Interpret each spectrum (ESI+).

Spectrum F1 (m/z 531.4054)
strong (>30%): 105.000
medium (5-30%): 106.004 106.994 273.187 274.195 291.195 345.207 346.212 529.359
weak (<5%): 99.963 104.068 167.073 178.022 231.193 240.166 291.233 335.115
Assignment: Ion formula probably C30H59O5S+. RT 619 s.
Structure candidates for C30H58O5S [M+H]+, most likely first: Didodecyl 3,3'-sulphinylbispropionate, CCCCCCCCCCCCOC(=O)CC[S+]([O-])CCC(=O)OCCCCCCCCCCCC (0.29); CCCCCCCCCCCCOC(=O)CCSCCC(=O)OCCCCCCC(O)CCCCC (0.05); something else (0.66)
Peak formulas, by exact mass: 105.000 C3H5O2S+; 167.073 C6H15O3S+; 291.195 C18H27O3+; 345.207 C18H33O4S+ (C12H26O lost)

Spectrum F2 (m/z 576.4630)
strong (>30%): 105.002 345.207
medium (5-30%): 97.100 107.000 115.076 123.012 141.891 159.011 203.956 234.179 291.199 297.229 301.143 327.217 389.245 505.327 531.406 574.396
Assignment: The ion is C32H66NO5S+. A better scan would help confirm this. RT 620 s.

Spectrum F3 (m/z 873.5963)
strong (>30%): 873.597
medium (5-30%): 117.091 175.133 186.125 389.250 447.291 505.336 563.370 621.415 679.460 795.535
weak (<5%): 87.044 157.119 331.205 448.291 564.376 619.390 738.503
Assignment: By mass alone: 87.044 C4H7O2+. RT 621 s.

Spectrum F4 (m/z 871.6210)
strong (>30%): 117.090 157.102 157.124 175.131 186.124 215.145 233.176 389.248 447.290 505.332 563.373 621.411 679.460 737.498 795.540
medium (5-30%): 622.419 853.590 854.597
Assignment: Losses from the precursor: NH3 to 854.597. By mass alone: 157.124 C9H17O2+. RT 624 s.

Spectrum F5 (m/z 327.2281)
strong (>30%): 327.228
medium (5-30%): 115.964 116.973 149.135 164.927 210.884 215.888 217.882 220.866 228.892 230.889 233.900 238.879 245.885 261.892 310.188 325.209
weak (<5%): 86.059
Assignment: By mass alone: 86.059 C4H8NO+. RT 634 s.

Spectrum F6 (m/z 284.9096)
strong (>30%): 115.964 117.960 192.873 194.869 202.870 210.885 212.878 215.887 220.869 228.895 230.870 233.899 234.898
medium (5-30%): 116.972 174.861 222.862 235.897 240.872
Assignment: Reads as inorganic or metal-containing ion. RT 645 s.

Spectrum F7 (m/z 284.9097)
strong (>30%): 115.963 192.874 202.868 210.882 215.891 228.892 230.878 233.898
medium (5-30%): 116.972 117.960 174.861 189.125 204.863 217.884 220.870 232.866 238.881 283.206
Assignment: Reads as inorganic or metal-containing ion. RT 675 s.

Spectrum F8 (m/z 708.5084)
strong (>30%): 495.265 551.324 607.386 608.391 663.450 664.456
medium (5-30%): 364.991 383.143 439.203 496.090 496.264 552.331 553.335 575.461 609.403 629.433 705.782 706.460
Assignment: Losses from the precursor: C2H7N to 663.450. RT 690 s.

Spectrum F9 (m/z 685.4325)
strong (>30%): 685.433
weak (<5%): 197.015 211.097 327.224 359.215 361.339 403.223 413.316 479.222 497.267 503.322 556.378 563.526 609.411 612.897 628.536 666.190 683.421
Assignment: The ion is C42H63NaO4P+. Another ion of the same compound would help confirm this. RT 690 s.

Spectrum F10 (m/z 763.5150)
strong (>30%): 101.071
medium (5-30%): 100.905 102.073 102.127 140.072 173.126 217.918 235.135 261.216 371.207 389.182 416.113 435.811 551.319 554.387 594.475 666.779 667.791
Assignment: By mass alone: 102.127 C6H16N+, 101.071 C4H9N2O+. RT 694 s.

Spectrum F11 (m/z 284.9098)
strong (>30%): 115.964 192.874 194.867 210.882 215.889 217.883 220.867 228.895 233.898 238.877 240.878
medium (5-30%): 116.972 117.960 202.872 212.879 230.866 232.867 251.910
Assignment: Reads as inorganic or metal-containing ion. A better scan would help confirm this. RT 723 s.

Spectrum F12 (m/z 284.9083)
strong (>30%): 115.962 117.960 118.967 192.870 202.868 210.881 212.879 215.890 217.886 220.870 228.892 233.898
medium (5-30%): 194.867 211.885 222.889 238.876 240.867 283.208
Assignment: Reads as inorganic or metal-containing ion. A better scan would help confirm this. RT 757 s.

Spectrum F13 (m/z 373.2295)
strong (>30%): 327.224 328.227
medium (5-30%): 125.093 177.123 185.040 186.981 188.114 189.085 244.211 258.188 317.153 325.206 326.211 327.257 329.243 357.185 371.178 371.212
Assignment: Losses from the precursor: CO2 to 329.243, CH2O2 to 327.224. RT 782 s.

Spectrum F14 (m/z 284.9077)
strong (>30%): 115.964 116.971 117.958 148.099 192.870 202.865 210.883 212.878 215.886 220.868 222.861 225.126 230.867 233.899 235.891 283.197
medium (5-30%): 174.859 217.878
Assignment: Unknown. RT 798 s.

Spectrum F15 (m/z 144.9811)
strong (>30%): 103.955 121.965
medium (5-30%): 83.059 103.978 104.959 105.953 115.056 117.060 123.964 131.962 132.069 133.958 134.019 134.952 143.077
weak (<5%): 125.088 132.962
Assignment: Reads as inorganic or metal-containing ion. RT 840 s.

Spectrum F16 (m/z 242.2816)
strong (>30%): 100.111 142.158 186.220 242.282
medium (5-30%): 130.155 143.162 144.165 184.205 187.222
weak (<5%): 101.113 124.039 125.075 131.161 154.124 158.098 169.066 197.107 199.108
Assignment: The ion is C16H36N+. A better scan would help confirm this. RT 840 s.
Peak formulas, by exact mass: 100.111 C6H14N+ (C10H22 lost); 142.158 C9H20N+ (C7H16 lost); 184.205 C12H26N+ (C4H10 lost); 242.282 C16H36N+ (precursor)

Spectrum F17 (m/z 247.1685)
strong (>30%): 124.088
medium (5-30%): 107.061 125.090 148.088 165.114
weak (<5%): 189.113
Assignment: Ion formula probably C12H19N6+. RT 841 s.
Peak formulas, by exact mass: 107.061 C6H7N2+ (C6H12N4 lost); 124.088 C6H10N3+ (C6H9N3 lost); 148.088 C8H10N3+ (C4H9N3 lost); 165.114 C8H13N4+ (C4H6N2 lost); 189.113 C10H13N4+ (C2H6N2 lost)

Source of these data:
Source given for the study: environmental samples
Mass spectrometer: maXis
Preparation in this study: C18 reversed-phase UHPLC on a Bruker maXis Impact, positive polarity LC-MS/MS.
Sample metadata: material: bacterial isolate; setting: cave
Project: Cave Bacteria Metabolic Profiling
